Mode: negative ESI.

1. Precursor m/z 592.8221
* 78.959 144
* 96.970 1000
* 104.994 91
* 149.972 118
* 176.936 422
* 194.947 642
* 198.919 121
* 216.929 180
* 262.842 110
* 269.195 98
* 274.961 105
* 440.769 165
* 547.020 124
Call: Reads as inorganic or metal-containing ion. Estimated probability 0.80.

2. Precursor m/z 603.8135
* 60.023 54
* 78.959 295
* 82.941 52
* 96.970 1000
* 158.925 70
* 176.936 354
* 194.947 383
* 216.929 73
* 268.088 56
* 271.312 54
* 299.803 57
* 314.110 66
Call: Reads as inorganic or metal-containing ion. Estimated probability 0.80.

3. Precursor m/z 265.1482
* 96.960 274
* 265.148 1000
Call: Best ion formula, uncertain: C12H25O4S-. Class: Organic sulfuric acids and derivatives. Estimated probability 0.55.
Candidates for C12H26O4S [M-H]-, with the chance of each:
- Dodecyl sulfate, CCCCCCCCCCCCOS(=O)(=O)O, p=0.27
- something else, p=0.73
Fragment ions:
- 96.960 HO4S- (loss of C12H24)
- 265.148 C12H25O4S- (precursor)

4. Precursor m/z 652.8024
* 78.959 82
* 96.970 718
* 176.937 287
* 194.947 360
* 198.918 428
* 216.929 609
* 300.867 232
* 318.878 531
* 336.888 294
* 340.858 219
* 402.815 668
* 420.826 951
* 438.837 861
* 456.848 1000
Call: Reads as inorganic or metal-containing ion. Estimated probability 0.80.

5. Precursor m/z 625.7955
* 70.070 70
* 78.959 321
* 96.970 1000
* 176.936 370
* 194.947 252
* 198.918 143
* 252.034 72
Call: Reads as inorganic or metal-containing ion. Estimated probability 0.80.

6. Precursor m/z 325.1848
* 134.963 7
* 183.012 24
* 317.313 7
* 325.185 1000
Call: Best ion formula, uncertain: C18H29O3S-. Estimated probability 0.51.
Candidates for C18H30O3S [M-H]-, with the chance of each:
- Dodecylbenzenesulfonic acid, CCCCCCCCCCCCc1ccc(S(=O)(=O)O)cc1, p=0.30
- something else, p=0.70
Fragment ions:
- 183.012 C8H7O3S- (loss of C10H22)
- 325.185 C18H29O3S- (precursor)

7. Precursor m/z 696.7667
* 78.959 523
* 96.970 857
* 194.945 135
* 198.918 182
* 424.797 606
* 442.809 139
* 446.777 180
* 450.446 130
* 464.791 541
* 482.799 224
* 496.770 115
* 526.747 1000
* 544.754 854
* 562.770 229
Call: Reads as inorganic or metal-containing ion. Estimated probability 0.80.

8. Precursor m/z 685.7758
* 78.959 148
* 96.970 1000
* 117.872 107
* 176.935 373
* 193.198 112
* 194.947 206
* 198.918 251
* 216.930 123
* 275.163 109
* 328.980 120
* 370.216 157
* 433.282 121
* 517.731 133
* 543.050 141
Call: Reads as inorganic or metal-containing ion. Estimated probability 0.80.

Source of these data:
Organism: Homo sapiens
Acquired on: Thermo Q Exactive Orbitrap
Preparation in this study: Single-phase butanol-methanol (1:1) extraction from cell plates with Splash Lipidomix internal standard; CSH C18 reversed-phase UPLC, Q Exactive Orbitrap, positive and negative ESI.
Sample: strain: LNCaP AI; method: negative polarity, reversed-phase C18; extract: butanol-methanol (1:1); material: LNCaP AI cells; chromatography: Reversed phase; Acquity CSH C18 (100 x 2.1mm, 1.7um)
Project: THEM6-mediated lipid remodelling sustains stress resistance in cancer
